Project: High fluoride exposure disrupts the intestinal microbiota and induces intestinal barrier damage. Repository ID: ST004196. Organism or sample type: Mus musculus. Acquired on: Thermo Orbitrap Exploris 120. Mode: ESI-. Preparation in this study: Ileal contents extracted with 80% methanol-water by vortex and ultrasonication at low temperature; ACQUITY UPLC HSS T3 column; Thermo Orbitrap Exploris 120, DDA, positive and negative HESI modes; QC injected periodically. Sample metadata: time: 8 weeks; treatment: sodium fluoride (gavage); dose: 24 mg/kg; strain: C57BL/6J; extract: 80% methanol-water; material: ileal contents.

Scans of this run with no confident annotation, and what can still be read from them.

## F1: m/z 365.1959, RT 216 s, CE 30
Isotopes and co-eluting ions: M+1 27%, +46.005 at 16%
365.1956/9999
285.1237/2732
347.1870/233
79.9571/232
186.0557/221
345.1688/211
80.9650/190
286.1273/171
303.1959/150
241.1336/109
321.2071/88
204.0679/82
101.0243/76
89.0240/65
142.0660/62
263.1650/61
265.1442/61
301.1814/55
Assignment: Ion formula probably C20H29O6-.

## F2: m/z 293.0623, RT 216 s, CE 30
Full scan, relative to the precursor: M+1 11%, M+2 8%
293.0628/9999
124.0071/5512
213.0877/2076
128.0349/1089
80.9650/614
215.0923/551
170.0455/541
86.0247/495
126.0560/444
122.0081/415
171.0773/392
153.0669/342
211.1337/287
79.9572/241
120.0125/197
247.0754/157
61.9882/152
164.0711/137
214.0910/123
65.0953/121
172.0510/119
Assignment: Ion C10H15N2O6S-, likely [M-H]- of C10H16N2O6S; structure open. Class: Carboxylic acids and derivatives. What was isolated is the M+2 isotope of that ion.

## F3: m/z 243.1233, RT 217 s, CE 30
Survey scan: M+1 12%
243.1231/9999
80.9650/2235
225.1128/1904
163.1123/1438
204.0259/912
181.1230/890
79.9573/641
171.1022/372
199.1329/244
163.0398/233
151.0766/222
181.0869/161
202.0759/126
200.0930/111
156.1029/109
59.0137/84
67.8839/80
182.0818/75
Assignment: Ion C12H19O5-, likely [M-H]- of C12H20O5; structure open.
Peak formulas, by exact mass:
151.0766 = C9H11O2-
163.0398 = C9H7O3-
163.1123 = C11H15O-
171.1022 = C9H15O3-
181.0869 = C10H13O3-
181.1230 = C11H17O2-
199.1329 = C11H19O3-
225.1128 = C12H17O4-
243.1231 = C12H19O5- precursor

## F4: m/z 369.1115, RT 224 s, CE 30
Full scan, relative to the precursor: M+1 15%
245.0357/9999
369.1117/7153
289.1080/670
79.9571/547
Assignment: Formula candidates: C16H21N2O6S-, score 0.66. The first would be C16H22N2O6S as [M-H]-.

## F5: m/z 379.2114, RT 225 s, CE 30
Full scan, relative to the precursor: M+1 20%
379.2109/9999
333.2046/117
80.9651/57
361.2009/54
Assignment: Ion formula probably C21H31O6-. A better scan would help confirm this.

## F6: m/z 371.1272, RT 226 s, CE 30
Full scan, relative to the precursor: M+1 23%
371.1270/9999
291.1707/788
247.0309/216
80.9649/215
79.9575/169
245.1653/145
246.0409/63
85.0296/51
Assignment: Mass differences fit SO3 to 291.1707. Formula candidates: C16H23N2O6S-, score 0.45.

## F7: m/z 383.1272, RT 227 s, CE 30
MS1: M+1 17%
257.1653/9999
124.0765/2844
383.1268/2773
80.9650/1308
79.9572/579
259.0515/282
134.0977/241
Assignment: Formula candidates: C17H23N2O6S-, score 0.75. The first would be C17H24N2O6S as [M-H]-. Assuming C17H23N2O6S-: fragments: 257.1653 C16H21N2O-, 124.0765 C7H10NO-, 80.9650 HO3S-.

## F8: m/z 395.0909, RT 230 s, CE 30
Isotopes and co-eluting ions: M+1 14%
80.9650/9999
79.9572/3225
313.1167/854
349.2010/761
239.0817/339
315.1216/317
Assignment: Formula candidates: C17H19N2O7S-, score 0.78. The first would be C17H20N2O7S as [M-H]-.

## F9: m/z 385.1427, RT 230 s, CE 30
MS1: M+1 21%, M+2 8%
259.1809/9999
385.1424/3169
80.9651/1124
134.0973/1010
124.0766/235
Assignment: Formula candidates: C17H25N2O6S-, score 0.84. The first would be C17H26N2O6S as [M-H]-. Assuming C17H25N2O6S-: fragment formulas: 259.1809 C16H23N2O-, 134.0973 C9H12N-, 80.9651 HO3S-.

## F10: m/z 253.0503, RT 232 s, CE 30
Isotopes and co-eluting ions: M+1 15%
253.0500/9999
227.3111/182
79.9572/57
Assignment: Ion formula probably C15H9O4-. A better scan would help confirm this.

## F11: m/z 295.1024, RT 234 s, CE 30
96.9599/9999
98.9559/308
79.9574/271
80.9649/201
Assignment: Likely inorganic or metal-containing ion. The spectrum may be mixed.

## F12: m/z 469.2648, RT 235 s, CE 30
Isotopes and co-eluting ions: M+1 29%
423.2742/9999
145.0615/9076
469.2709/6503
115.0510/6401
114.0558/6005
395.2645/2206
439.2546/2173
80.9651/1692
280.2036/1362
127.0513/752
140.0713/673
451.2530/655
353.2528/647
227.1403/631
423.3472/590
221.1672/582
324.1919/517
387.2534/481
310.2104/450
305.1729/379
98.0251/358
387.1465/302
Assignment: Mass differences fit CH2O to 439.2546, C2H2O3 to 395.2645. Formula candidates: C22H37N4O7-, score 0.18.

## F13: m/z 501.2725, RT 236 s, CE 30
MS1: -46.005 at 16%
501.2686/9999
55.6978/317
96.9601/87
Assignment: Ion formula probably C25H42NO7S-. What was isolated is the M+1 isotope of that ion.

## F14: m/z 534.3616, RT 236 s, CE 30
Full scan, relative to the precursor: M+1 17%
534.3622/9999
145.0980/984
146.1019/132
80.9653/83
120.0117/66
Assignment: Ion C30H49N2O6-, likely [M-H]- of C30H50N2O6; structure open. What was isolated is the M+1 isotope of that ion.

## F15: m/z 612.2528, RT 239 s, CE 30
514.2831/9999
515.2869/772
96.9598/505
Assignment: Ion formula probably C26H46NO11S2-. This ion alone may not settle the call.
Peak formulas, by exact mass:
96.9598 = HO4S-
514.2831 = C26H44NO7S-

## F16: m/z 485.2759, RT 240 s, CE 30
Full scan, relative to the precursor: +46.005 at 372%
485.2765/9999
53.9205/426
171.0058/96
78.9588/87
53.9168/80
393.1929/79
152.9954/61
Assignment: Ion formula probably C25H41O9-. A better scan would help confirm this.

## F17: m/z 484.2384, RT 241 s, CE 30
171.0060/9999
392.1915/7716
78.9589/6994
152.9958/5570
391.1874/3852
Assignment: Ion formula probably C21H40O10P-. What was isolated is the M+1 isotope of that ion.

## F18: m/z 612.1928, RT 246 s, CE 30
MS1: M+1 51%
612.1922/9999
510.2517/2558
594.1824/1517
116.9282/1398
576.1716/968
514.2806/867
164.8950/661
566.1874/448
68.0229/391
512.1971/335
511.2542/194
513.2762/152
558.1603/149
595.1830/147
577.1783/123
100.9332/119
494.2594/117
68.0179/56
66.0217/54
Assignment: Mass differences fit H2O to 594.1824, 2 H2O to 576.1716, CH2O2 to 566.1874.

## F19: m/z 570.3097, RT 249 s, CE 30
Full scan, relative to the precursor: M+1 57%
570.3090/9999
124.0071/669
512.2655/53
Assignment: Ion C29H48NO8S-, likely [M-H]- of C29H49NO8S; structure open. A better scan would help confirm this.
Peak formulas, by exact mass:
124.0071 = C2H6NO3S-
570.3090 = C29H48NO8S- precursor

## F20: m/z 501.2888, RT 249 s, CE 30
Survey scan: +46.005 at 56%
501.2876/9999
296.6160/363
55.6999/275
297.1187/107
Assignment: Ion formula probably C26H47O5P2-. This ion alone may not settle the call.

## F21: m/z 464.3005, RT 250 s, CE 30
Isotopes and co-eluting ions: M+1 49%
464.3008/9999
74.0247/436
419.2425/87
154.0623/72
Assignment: [M-H]- of C26H43NO6; probably glycocholic acid, CC(CCC(=O)NCC(=O)O)C1CCC2C3C(O)CC4CC(O)CCC4(C)C3CC(O)C12C or a near isomer.
Ranked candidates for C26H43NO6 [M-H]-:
glycocholic acid, CC(CCC(=O)NCC(=O)O)C1CCC2C3C(O)CC4CC(O)CCC4(C)C3CC(O)C12C 17%
CC(CCC(=O)NCC(=O)O)C1CCC2C3CC(O)C4CC(O)CCC4(C)C3CC(O)C12C 16%
glycohyocholic acid, CC(CCC(=O)NCC(=O)O)C1CCC2C3C(O)C(O)C4CC(O)CCC4(C)C3CCC12C 14%
CC(CCC(=O)NCC(=O)O)C1CCC2C3(O)CCC4CC(O)CCC4(C)C3CC(O)C12C 7%
none of these 46%
Peak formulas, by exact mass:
74.0247 = C2H4NO2-
154.0623 = C8H10O3-•
419.2425 = C24H35O6-
464.3008 = C26H42NO6- precursor

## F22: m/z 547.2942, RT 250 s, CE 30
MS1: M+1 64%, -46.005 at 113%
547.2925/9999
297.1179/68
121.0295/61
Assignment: Ion formula probably C27H49O7P2-.
Peak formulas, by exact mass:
121.0295 = C7H5O2-
547.2925 = C27H49O7P2- precursor
